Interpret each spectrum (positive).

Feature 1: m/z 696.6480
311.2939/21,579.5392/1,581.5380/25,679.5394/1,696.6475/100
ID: [M]+ of C43H86NO5; a weak lead is 2-hydroxyethyl-methyl-bis(2-octadecanoyloxyethyl)azanium, CCCCCCCCCCCCCCCCCC(=O)OCC[N+](C)(CCO)CCOC(=O)CCCCCCCCCCCCCCCCC or something close to it. Elutes at 445 s.
Candidates, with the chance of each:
  2-hydroxyethyl-methyl-bis(2-octadecanoyloxyethyl)azanium, CCCCCCCCCCCCCCCCCC(=O)OCC[N+](C)(CCO)CCOC(=O)CCCCCCCCCCCCCCCCC as [M]+ 0.41
  CCCCCCCCCCCCCCCCCC(=O)OCCN(CCCO)CCOC(=O)CCCCCCCCCCCCCCCCC as [M+H]+ 0.07
  other 0.52
Peak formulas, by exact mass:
  m/z 311.2939 C20H39O2+
  m/z 696.6475 C43H86NO5+ (precursor)

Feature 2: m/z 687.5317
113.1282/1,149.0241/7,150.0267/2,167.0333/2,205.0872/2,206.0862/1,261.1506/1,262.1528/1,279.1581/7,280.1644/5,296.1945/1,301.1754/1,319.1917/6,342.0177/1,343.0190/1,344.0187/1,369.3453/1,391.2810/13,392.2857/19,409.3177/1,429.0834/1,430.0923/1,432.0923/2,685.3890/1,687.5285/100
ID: C44H72NaO4+; most likely C44H72O4 as [M+Na]+. No structure assigned. Class: Steroids and steroid derivatives. This ion alone may not settle the call. Elutes at 489 s.
Peak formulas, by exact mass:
  m/z 167.0333 C8H7O4+
  m/z 279.1581 C16H23O4+
  m/z 301.1754 C17H26NaO3+
  m/z 319.1917 C19H27O4+
  m/z 391.2810 C22H40NaO4+
  m/z 687.5285 C44H72NaO4+ (precursor)

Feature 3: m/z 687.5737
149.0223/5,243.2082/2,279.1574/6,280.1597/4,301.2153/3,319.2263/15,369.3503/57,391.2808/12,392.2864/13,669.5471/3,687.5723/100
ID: C47H75O3+; most likely C47H74O3 as [M+H]+. No structure assigned. Class: Steroids and steroid derivatives. Elutes at 517 s.
Peak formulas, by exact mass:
  m/z 149.0223 C8H5O3+
  m/z 301.2153 C20H29O2+
  m/z 319.2263 C20H31O3+
  m/z 369.3503 C27H45+
  m/z 687.5723 C47H75O3+ (precursor)

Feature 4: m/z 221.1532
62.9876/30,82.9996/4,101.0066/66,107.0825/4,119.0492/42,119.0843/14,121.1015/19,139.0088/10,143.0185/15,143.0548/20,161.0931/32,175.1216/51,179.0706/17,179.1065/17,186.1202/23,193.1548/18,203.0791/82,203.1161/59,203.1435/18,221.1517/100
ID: Best ion formula, uncertain: C14H21O2+. Much of the strong signal is not assigned to this ion. Elutes at 539 s.

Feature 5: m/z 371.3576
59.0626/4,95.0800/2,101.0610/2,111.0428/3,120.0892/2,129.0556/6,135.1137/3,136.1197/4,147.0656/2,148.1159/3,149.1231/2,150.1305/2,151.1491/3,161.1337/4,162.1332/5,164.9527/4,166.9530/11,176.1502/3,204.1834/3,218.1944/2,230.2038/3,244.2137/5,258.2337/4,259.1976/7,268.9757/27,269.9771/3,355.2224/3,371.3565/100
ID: Best ion formula, uncertain: C27H45+. What was isolated is the M+2 isotope of that ion. Elutes at 557 s.

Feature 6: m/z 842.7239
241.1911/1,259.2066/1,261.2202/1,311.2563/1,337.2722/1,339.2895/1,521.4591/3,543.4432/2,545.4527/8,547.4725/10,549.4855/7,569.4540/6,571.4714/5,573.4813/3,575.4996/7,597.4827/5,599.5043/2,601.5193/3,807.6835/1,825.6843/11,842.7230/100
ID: The ion is C53H96NO6+. Elutes at 592 s.
Peak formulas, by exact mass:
  m/z 259.2066 C18H27O+
  m/z 261.2202 C18H29O+
  m/z 311.2563 C19H35O3+
  m/z 337.2722 C21H37O3+
  m/z 339.2895 C21H39O3+
  m/z 521.4591 C36H59NO+•
  m/z 545.4527 C35H61O4+
  m/z 547.4725 C35H63O4+
  m/z 549.4855 C35H65O4+
  m/z 569.4540 C37H61O4+
  m/z 571.4714 C37H63O4+
  m/z 575.4996 C37H67O4+
  m/z 599.5043 C39H67O4+
  m/z 601.5193 C39H69O4+
  m/z 807.6835 C53H91O5+ (H2O + NH3 lost)
  m/z 842.7230 C53H96NO6+ (precursor)

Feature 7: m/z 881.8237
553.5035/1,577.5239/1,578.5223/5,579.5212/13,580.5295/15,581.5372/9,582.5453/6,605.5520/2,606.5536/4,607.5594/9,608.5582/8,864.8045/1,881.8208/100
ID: Best ion formula, uncertain: C54H109N2O6+. This ion alone may not settle the call. Elutes at 653 s.
Peak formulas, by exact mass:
  m/z 580.5295 C36H70NO4+
  m/z 582.5453 C36H72NO4+
  m/z 608.5582 C38H74NO4+
  m/z 864.8045 C54H106NO6+ (NH3 lost)
  m/z 881.8208 C54H109N2O6+ (precursor)

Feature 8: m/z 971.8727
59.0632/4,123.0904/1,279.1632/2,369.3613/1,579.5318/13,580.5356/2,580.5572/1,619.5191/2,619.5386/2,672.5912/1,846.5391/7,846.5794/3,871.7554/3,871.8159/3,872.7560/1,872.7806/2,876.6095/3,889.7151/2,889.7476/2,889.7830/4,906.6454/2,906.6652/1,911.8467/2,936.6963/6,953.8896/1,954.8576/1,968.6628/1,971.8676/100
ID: Best ion formula, uncertain: C61H115N2O6+. This ion alone may not settle the call. Elutes at 657 s.

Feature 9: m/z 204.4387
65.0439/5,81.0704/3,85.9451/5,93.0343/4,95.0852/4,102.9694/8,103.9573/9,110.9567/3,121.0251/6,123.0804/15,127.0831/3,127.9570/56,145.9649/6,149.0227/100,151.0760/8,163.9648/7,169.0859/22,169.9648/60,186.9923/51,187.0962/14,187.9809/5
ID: Not annotated. Elutes at 693 s.

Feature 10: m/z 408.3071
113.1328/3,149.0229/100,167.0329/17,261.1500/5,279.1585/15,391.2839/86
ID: C24H42NO4+; most likely C24H38O4 as [M+NH4]+. No structure assigned. Class: Benzene and substituted derivatives. Elutes at 705 s.
Candidates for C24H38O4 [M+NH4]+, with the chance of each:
  Bis(2-ethylhexyl) terephthalate, CCCCC(CC)COC(=O)c1ccc(C(=O)OCC(CC)CCCC)cc1 0.30
  bis(2-ethylhexyl) benzene-1,3-dicarboxylate, CCCCC(CC)COC(=O)c1cccc(C(=O)OCC(CC)CCCC)c1 0.09
  dioctyl benzene-1,4-dicarboxylate, CCCCCCCCOC(=O)c1ccc(C(=O)OCCCCCCCC)cc1 0.06
  bis(6-methylheptyl) benzene-1,3-dicarboxylate, CC(C)CCCCCOC(=O)c1cccc(C(=O)OCCCCCC(C)C)c1 0.04
  dioctyl benzene-1,3-dicarboxylate, CCCCCCCCOC(=O)c1cccc(C(=O)OCCCCCCCC)c1 0.04
  other 0.47
Peak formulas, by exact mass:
  m/z 149.0229 C8H5O3+
  m/z 167.0329 C8H7O4+
  m/z 279.1585 C16H23O4+
  m/z 391.2839 C24H39O4+ (NH3 lost)

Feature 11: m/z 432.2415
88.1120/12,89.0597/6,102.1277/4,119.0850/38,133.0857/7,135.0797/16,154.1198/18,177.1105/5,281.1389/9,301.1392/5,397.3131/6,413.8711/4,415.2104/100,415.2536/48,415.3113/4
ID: Fragments with one fitting formula: 119.0850 C9H11+, 89.0597 C4H9O2+, 88.1120 C5H14N+. Elutes at 743 s.

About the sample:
Species: Mus musculus
Strain: C57BL/6
Treatment: high-fat diet plus streptozotocin
Material: plasma
Time: 16 weeks of age
Title: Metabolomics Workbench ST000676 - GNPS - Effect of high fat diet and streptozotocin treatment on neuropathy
